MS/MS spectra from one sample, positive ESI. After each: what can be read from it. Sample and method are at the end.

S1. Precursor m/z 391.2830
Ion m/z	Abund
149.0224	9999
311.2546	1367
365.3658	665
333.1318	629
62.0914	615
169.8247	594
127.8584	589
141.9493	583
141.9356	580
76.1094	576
Ion C24H39O4+, likely [M+H]+ of C24H38O4; structure open. (p = 0.82). Elutes at 9.8 min.
Ranked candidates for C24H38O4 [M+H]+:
- Diisooctyl phthalate, CC(C)CCCCCOC(=O)c1ccccc1C(=O)OCCCCCC(C)C: 5%
- Dioctyl Phthalate, CCCCCCCCOC(=O)c1ccccc1C(=O)OCCCCCCCC: 5%
- other: 90%
Peak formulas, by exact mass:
- 149.0224 = C8H5O3+

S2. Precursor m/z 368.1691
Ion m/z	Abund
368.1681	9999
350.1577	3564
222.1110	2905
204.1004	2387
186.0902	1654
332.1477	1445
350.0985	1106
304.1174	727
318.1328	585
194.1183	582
Ion C18H26NO7+, likely [M+H]+ of C18H25NO7; structure open. (p = 0.74). Elutes at 4.8 min.
Peak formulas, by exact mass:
- 186.0902 = C12H12NO+ loss of C6H14O6
- 204.1004 = C12H14NO2+ loss of C6H12O5
- 222.1110 = C12H16NO3+ loss of C6H10O4
- 332.1477 = C18H22NO5+ loss of 2 H2O
- 350.1577 = C18H24NO6+ loss of H2O
- 368.1681 = C18H26NO7+ precursor

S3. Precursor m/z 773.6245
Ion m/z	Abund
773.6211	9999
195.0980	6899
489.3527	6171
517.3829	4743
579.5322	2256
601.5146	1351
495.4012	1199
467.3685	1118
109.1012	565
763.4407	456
Ion C46H86NaO7+, likely [M+Na]+ of C46H86O7; structure open. (p = 0.77). Elutes at 13.2 min.
Peak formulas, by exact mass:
- 109.1012 = C8H13+
- 195.0980 = C9H16NaO3+
- 467.3685 = C26H52NaO5+
- 489.3527 = C28H50NaO5+
- 495.4012 = C30H55O5+
- 517.3829 = C30H54NaO5+
- 579.5322 = C37H71O4+ loss of C9H15NaO3
- 773.6211 = C46H86NaO7+ precursor

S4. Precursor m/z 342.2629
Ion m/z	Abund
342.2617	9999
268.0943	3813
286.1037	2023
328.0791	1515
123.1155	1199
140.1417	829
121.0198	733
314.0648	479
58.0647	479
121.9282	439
Tentative composition C19H36NO4+. May be an in-source fragment. Elutes at 8.3 min.

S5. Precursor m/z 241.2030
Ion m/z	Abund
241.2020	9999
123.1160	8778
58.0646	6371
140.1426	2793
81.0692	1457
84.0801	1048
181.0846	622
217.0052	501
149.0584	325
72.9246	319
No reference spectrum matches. No confident formula. Small ions: 140.1426 C9H18N+, 84.0801 C5H10N+, 58.0646 C3H8N+. Elutes at 7.5 min.

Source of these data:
Instrument: LTQ Orbitrap Elite
This injection: run type: pooled QC
Study: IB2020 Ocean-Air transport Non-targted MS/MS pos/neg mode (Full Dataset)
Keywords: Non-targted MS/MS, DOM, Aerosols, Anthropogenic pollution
